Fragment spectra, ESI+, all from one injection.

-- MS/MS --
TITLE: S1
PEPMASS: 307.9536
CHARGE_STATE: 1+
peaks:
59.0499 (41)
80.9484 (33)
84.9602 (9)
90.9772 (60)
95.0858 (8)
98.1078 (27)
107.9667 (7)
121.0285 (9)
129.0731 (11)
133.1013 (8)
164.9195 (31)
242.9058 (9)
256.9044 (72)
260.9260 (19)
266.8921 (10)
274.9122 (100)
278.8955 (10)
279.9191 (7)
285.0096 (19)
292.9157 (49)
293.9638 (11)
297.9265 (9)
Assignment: Reads as inorganic or metal-containing ion. Observed at 0.2 min.

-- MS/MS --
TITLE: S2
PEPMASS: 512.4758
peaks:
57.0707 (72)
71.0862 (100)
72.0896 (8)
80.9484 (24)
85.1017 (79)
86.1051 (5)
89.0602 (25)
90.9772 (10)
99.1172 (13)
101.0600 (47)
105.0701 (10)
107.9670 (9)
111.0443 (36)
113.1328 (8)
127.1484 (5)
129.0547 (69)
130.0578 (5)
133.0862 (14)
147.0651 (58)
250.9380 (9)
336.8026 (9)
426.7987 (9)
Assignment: Composition C32H63O4+; not identified further. Class: Fatty Acyls. What was isolated is the M+1 isotope of that ion. Observed at 0.2 min.

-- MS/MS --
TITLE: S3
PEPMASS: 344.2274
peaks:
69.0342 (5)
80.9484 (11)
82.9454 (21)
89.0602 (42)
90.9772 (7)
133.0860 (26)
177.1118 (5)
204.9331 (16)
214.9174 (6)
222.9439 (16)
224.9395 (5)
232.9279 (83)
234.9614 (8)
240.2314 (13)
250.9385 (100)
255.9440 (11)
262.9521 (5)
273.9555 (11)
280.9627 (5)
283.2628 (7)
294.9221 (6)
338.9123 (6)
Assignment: Low-mass fragments fit 89.0602 C4H9O2+, 69.0342 C4H5O+. Possible markers: 89.0602 (polyethylene glycol unit). No confident formula. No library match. Observed at 0.6 min.

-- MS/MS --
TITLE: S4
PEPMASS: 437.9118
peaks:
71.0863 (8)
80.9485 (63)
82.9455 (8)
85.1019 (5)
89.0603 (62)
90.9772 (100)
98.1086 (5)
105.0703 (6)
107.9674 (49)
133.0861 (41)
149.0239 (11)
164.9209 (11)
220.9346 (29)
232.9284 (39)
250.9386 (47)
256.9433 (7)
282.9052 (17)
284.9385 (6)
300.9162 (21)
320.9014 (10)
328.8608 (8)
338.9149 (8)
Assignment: Reads as inorganic or metal-containing ion. Observed at 0.9 min.

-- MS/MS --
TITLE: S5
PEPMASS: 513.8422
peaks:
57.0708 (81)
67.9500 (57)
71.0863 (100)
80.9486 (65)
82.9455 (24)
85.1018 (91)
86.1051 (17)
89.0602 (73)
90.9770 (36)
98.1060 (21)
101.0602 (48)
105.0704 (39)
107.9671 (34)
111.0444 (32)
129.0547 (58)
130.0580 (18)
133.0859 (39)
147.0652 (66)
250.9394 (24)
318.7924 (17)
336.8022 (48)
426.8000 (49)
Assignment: Low-mass fragments fit 111.0444 C6H7O2+, 105.0704 C8H9+, 101.0602 C5H9O2+, 89.0602 C4H9O2+, 85.1018 C6H13+, 71.0863 C5H11+, 57.0708 C4H9+. Possible markers: 89.0602 (polyethylene glycol unit). No confident formula. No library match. Observed at 1.0 min.

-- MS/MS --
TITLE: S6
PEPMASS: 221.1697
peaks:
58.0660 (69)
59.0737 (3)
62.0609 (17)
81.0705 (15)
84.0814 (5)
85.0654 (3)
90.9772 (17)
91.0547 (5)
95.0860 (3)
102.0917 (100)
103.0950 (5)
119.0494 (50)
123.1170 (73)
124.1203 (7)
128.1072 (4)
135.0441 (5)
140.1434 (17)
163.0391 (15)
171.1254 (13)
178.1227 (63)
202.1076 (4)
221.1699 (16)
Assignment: Low-mass fragments fit 102.0917 C5H12NO+, 62.0609 C2H8NO+, 58.0660 C3H8N+. No confident formula. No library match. Observed at 1.1 min.

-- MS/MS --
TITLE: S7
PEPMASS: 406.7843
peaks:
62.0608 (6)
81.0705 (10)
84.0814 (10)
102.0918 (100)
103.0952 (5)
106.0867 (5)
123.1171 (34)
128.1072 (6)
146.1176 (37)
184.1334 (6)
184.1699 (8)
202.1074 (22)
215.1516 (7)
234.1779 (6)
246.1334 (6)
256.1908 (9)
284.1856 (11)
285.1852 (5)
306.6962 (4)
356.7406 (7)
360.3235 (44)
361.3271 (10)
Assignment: Low-mass fragments fit 128.1072 C7H14NO+, 102.0918 C5H12NO+, 84.0814 C5H10N+, 81.0705 C6H9+, 62.0608 C2H8NO+. No confident formula. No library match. Observed at 1.1 min.

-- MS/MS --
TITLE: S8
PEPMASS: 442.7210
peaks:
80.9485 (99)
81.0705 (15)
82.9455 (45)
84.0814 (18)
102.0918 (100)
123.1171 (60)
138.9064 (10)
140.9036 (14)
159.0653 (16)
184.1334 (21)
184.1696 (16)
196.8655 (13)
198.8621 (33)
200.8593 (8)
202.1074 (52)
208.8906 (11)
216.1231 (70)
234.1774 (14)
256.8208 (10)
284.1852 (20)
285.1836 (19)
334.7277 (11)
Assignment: Low-mass fragments fit 102.0918 C5H12NO+, 84.0814 C5H10N+, 81.0705 C6H9+. Possible markers: 84.0814 (lysine or pipecolate immonium). No confident formula. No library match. Observed at 1.2 min.

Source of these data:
Species: Mus musculus
MS platform: Q Exactive Plus
Sample metadata: strain: Neuro-2a; dose: 0; material: cells; treatment: untreated control
Data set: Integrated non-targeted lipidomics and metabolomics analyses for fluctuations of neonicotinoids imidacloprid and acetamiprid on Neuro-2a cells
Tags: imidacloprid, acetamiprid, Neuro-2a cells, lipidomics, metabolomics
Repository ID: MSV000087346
